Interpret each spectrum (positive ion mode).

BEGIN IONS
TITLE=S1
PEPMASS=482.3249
83.0857 46 C6H11+
121.0996 41
127.0162 44 C2H8O4P+
135.1159 44 C10H15+
148.9978 130
155.0104 53 C3H8O5P+
183.0392 114
201.0461 38
247.2388 42
339.2893 999 C21H39O3+
340.2919 151
END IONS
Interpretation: [M+NH4]+ of C23H45O7P; a weak lead is CCCCCCCCC=CCCCCCCCC(=O)OCC(O)COP(=O)(O)OCC or something close to it. Likely class: Glycerophospholipids. This ion alone may not settle the call. tR 8.0 min.

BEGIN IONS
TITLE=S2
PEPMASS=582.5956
281.2987 159
282.2309 35
282.2794 999 C18H36NO+
283.2805 203
299.3061 411 C18H39N2O+
300.3069 79
537.5367 264 C34H69N2O2+ (C2H7N lost)
538.5392 60
END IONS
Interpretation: [M+NH4]+ of C36H72N2O2; probably N-[2-(hexadecanoylamino)ethyl]octadecanamide, CCCCCCCCCCCCCCCCCC(=O)NCCNC(=O)CCCCCCCCCCCCCCC or a near isomer. tR 12.0 min.
Structure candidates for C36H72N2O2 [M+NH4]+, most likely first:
0.71 N-[2-(hexadecanoylamino)ethyl]octadecanamide, CCCCCCCCCCCCCCCCCC(=O)NCCNC(=O)CCCCCCCCCCCCCCC
0.29 none of these

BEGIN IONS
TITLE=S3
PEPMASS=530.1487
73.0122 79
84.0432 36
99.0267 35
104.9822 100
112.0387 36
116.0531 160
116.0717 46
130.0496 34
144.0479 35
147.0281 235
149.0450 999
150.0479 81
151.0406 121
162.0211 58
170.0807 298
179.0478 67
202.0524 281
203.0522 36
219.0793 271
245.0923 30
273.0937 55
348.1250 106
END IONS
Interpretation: Likely siloxane background ion. tR 5.3 min.

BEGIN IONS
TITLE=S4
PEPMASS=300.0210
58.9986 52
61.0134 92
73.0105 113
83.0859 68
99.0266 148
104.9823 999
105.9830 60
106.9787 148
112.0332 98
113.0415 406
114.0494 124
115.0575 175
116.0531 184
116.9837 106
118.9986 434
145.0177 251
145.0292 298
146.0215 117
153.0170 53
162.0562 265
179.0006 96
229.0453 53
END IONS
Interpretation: Small ions: 83.0859 C6H11+. Formula: undetermined. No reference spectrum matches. tR 4.7 min.

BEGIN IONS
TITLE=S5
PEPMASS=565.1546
124.0398 30
127.0382 32
227.0923 31
268.0802 105
303.0499 999 C15H11O7+
304.0544 116
END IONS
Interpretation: Ion formula probably C26H29O14+. tR 4.6 min.

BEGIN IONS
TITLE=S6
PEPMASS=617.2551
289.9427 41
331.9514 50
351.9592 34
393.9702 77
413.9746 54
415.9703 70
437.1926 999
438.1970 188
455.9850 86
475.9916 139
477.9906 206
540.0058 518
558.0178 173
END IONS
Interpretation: Ion formula probably C30H42NaO12+. This scan alone may not settle the call. tR 6.4 min.

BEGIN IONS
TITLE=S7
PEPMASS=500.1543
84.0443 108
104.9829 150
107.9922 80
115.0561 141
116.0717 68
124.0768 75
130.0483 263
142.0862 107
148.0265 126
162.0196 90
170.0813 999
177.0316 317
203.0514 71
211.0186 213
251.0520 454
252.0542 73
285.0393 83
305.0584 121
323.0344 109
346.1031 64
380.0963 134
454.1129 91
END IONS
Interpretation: Small ions: 170.0813 C8H12NO3+, 84.0443 C4H6NO+. Formula: undetermined. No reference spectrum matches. tR 4.7 min.

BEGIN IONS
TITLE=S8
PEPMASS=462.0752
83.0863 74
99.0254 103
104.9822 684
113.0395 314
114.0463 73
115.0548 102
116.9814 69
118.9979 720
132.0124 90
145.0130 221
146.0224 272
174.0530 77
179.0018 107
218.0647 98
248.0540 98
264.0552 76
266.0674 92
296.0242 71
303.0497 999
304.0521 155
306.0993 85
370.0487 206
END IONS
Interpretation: Small ions: 115.0548 C9H7+, 83.0863 C6H11+. Formula: undetermined. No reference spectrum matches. tR 4.5 min.

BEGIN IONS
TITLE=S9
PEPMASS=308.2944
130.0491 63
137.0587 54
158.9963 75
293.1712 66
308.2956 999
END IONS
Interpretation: Ion formula probably C20H38NO+. tR 7.2 min.

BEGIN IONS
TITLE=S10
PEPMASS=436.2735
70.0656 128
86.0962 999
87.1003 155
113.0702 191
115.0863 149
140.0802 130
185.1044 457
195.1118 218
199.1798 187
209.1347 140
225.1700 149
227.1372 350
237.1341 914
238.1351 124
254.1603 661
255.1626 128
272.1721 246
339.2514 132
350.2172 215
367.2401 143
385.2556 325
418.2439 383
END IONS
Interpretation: Small ions: 115.0863 C5H11N2O+, 113.0702 C5H9N2O+, 86.0962 C5H12N+, 70.0656 C4H8N+. Formula: undetermined. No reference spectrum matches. tR 5.0 min.

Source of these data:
Source given for the study: food metagenome
Acquired on: maXis
Study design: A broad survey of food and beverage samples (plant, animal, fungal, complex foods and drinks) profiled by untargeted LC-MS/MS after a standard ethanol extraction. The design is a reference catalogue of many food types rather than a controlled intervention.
Sample: material: Onions_mature_raw; setting: solid material, frozen; food category: food_source_plant; method: C18 reverse phase UHPLC, ESI positive, Bruker maXis impact HD; extract: ethanol-water (19:1)
Title: GFOP - Food - Beverage - Data set 1
Tags: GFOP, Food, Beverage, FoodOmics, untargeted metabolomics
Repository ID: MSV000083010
